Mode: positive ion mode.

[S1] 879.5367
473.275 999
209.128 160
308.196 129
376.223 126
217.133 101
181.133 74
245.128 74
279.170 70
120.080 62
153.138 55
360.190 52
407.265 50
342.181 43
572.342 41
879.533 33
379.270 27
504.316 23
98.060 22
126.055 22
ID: Best ion formula, uncertain: C46H71N8O9+. (p = 0.70). Observed at 394 s.
Annotated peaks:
- 120.080 C8H10N+
- 153.138 C9H17N2+
- 181.133 C10H17N2O+
- 209.128 C11H17N2O2+
- 217.133 C13H17N2O+
- 245.128 C14H17N2O2+
- 279.170 C15H23N2O3+
- 308.196 C16H26N3O3+
- 342.181 C19H24N3O3+
- 879.533 C46H71N8O9+ (precursor)

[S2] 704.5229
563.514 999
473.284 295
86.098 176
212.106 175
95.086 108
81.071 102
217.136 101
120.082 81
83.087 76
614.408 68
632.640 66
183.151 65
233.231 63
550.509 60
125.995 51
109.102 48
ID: Best ion formula, uncertain: C38H75NO8P+. (p = 0.72). Observed at 397 s.
Annotated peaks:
- 95.086 C7H11+
- 212.106 C14H14NO+
- 563.514 C33H72O4P+ (C5H3NO4 lost)

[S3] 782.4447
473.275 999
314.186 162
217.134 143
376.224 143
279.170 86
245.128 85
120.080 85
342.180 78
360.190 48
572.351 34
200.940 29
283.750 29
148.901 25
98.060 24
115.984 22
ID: Best ion formula, uncertain: C40H60N7O9+. (p = 0.68). Observed at 401 s.
Annotated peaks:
- 120.080 C8H10N+
- 217.134 C13H17N2O+
- 245.128 C14H17N2O2+
- 279.170 C15H23N2O3+
- 314.186 C18H24N3O2+
- 342.180 C19H24N3O3+

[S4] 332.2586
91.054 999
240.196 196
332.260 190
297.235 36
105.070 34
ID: Composition C21H34NO2+; not identified further. (p = 0.99). Observed at 403 s.
Candidates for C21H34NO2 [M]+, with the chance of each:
- CC[N+](C)(CC)CCOC(=O)C(c1ccccc1)C1CCCCC1 (28%)
- not listed (72%)
Annotated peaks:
- 91.054 C7H7+
- 240.196 C14H26NO2+ (C7H8 lost)
- 332.260 C21H34NO2+ (precursor)

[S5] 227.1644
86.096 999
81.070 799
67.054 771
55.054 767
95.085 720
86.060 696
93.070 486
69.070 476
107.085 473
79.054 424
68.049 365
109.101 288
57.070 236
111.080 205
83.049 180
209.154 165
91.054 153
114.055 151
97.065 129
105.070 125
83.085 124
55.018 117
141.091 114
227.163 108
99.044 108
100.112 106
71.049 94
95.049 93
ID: Losses from the precursor: H2O to 209.154. Small ions: 141.091 C8H13O2+, 109.101 C8H13+, 107.085 C8H11+, 97.065 C6H9O+, 95.085 C7H11+, 95.049 C6H7O+, 93.070 C7H9+, 83.085 C6H11+, 83.049 C5H7O+, 81.070 C6H9+, 79.054 C6H7+, 71.049 C4H7O+, 69.070 C5H9+, 67.054 C5H7+, 57.070 C4H9+, 55.054 C4H7+, 55.018 C3H3O+. Observed at 406 s.

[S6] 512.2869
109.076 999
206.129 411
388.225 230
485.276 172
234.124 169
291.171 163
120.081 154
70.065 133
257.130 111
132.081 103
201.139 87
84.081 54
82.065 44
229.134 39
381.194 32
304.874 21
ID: Best ion formula, uncertain: C26H42NO9+. This scan alone may not settle the call. (p = 0.80). Observed at 407 s.
Annotated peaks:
- 70.065 C4H8N+
- 82.065 C5H8N+
- 84.081 C5H10N+
- 120.081 C8H10N+
- 132.081 C9H10N+
- 206.129 C13H18O2+•
- 234.124 C14H18O3+•
- 388.225 C23H32O5+•
- 485.276 C25H41O9+ (HCN lost)

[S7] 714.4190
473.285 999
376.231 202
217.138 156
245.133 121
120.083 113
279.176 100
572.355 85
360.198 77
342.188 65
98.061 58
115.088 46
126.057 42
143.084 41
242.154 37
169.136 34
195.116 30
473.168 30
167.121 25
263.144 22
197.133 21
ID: C36H56N7O8+; most likely C36H55N7O8 as [M+H]+. No structure assigned. Likely class: Polypeptides. This scan alone may not settle the call. (p = 0.91). Observed at 408 s.
Annotated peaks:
- 245.133 C19H17+
- 360.198 C13H26N7O5+
- 376.231 C14H30N7O5+
- 572.355 C29H46N7O5+ (C7H10O3 lost)

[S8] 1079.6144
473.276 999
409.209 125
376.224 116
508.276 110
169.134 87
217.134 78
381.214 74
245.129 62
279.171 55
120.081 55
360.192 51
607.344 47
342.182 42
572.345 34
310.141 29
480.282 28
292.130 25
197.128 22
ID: Small ions: 169.134 C9H17N2O+, 120.081 C8H10N+. Observed at 411 s.

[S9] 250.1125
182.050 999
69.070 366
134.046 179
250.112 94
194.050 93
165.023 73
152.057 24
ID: Tentatively N-(3-methylbut-2-enyl)-2-methylsulfanyl-7H-purin-6-amine, CSc1nc(NCC=C(C)C)c2[nH]cnc2n1 (C11H15N5S, [M+H]+). (p = 0.52). Observed at 412 s.
Candidates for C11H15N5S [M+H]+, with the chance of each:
- N-(3-methylbut-2-enyl)-2-methylsulfanyl-7H-purin-6-amine, CSc1nc(NCC=C(C)C)c2[nH]cnc2n1 (52%)
- not listed (48%)
Annotated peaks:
- 69.070 C5H9+ (C6H7N5S lost)
- 134.046 C5H4N5+ (C6H12S lost)
- 165.023 C6H5N4S+ (C5H11N lost)
- 182.050 C6H8N5S+ (C5H8 lost)
- 194.050 C7H8N5S+ (C4H8 lost)
- 250.112 C11H16N5S+ (precursor)

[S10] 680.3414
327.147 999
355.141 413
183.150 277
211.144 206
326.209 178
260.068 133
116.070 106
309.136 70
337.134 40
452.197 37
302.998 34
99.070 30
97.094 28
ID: Best ion formula, uncertain: C34H46N7O8+. (p = 0.58). Observed at 413 s.
Annotated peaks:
- 116.070 C5H10NO2+
- 183.150 C10H19N2O+
- 211.144 C11H19N2O2+
- 326.209 C17H24N7+

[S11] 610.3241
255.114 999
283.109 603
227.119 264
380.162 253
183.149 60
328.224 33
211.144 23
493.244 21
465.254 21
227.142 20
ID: Best ion formula, uncertain: C32H44N5O7+. (p = 0.55). Observed at 415 s.
Annotated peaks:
- 183.149 C10H19N2O+
- 227.119 C14H15N2O+
- 255.114 C15H15N2O2+
- 283.109 C19H13N3+•
- 380.162 C23H24O5+•

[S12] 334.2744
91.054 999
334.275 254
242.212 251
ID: C21H36NO2+; most likely C21H36NO2 as [M]+. No structure assigned. (p = 0.74). Observed at 417 s.
Candidates, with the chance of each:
- benzyl-(2-decoxy-2-oxoethyl)-dimethylazanium, CCCCCCCCCCOC(=O)C[N+](C)(C)Cc1ccccc1 as [M]+ (41%)
- benzyl N-tridecylcarbamate, CCCCCCCCCCCCCNC(=O)OCc1ccccc1 as [M+H]+ (15%)
- benzyl-dimethyl-(3-nonoxy-3-oxopropyl)azanium, CCCCCCCCCOC(=O)CC[N+](C)(C)Cc1ccccc1 as [M]+ (5%)
- not listed (39%)
Annotated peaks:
- 91.054 C7H7+
- 242.212 C14H28NO2+ (C7H8 lost)
- 334.275 C21H36NO2+ (precursor)

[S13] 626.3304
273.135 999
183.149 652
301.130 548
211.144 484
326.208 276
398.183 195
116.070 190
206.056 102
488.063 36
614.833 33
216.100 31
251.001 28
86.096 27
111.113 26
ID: C31H44N7O7+; most likely C31H43N7O7 as [M+H]+. No structure assigned. (p = 0.81). Observed at 418 s.
Annotated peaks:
- 116.070 C5H10NO2+
- 183.149 C10H19N2O+
- 206.056 C9H8N3O3+
- 211.144 C11H19N2O2+
- 273.135 C14H17N4O2+
- 301.130 C15H17N4O3+
- 398.183 C20H24N5O4+

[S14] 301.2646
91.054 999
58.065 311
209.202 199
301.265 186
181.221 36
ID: C20H33N2+; most likely C20H33N2 as [M]+. No structure assigned. (p = 0.87). Observed at 418 s.
Candidates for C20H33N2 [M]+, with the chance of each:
- C[N+](C)(CCCCCCCCCCC#N)Cc1ccccc1 (in silico) (23%)
- not listed (77%)
Annotated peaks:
- 58.065 C3H8N+
- 91.054 C7H7+
- 209.202 C13H25N2+ (C7H8 lost)
- 301.265 C20H33N2+ (precursor)

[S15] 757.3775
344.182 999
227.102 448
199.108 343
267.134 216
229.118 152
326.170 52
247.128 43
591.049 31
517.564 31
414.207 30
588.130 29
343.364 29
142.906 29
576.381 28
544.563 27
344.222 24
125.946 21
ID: Best ion formula, uncertain: C37H53N6O11+. This scan alone may not settle the call. (p = 0.77). Observed at 419 s.
Annotated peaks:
- 199.108 C9H15N2O3+
- 227.102 C10H15N2O4+
- 229.118 C10H17N2O4+
- 247.128 C10H19N2O5+
- 267.134 C13H19N2O4+
- 326.170 C15H24N3O5+
- 344.182 C15H26N3O6+

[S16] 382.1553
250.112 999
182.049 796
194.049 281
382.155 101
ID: [M+H]+ of C16H23N5O4S, probably CSc1nc(NCC=C(C)C)c2ncn(C3OC(CO)C(O)C3O)c2n1. (p = 0.78). Observed at 420 s.
Candidates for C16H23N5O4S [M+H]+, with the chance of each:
- CSc1nc(NCC=C(C)C)c2ncn(C3OC(CO)C(O)C3O)c2n1 (78%)
- not listed (22%)
Annotated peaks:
- 182.049 C6H8N5S+
- 194.049 C7H8N5S+ (C9H16O4 lost)
- 250.112 C11H16N5S+ (C5H8O4 lost)
- 382.155 C16H24N5O4S+ (precursor)

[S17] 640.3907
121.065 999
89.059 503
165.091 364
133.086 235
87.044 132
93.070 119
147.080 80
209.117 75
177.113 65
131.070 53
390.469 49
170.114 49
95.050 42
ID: [M+NH4]+ of C30H54O13, probably OCCOCCOCCOCCOCCOCCOCCOCCOCCOCCOCCOCCOc1ccccc1. (p = 0.75). Observed at 421 s.
Candidates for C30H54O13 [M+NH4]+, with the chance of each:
- OCCOCCOCCOCCOCCOCCOCCOCCOCCOCCOCCOCCOc1ccccc1 (75%)
- not listed (25%)
Annotated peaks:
- 87.044 C4H7O2+
- 89.059 C4H9O2+
- 93.070 C7H9+
- 95.050 C6H7O+
- 121.065 C8H9O+
- 131.070 C6H11O3+
- 133.086 C6H13O3+
- 147.080 C10H11O+
- 165.091 C10H13O2+
- 209.117 C12H17O3+

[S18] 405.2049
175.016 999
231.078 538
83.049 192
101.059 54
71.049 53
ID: Small ions: 71.049 C4H7O+. Candidate ion formulas, none certain: C19H34O7P+, score 0.29. Observed at 421 s.

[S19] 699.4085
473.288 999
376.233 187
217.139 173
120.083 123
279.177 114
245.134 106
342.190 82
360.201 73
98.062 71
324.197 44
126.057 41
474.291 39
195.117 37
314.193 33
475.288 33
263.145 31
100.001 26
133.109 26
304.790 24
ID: C36H55N6O8+; most likely C36H54N6O8 as [M+H]+. No structure assigned. Likely class: Polypeptides. This scan alone may not settle the call. (p = 0.91). Observed at 423 s.
Annotated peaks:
- 279.177 C9H23N6O4+
- 324.197 C21H26NO2+
- 342.190 C17H28NO6+

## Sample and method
Sample origin: Escherichia coli
Acquired on: Orbitrap ID-X
Method: Orbitrap ID-X LC-MS/MS
Extract: methanol pellet extraction
Medium: LB
Title: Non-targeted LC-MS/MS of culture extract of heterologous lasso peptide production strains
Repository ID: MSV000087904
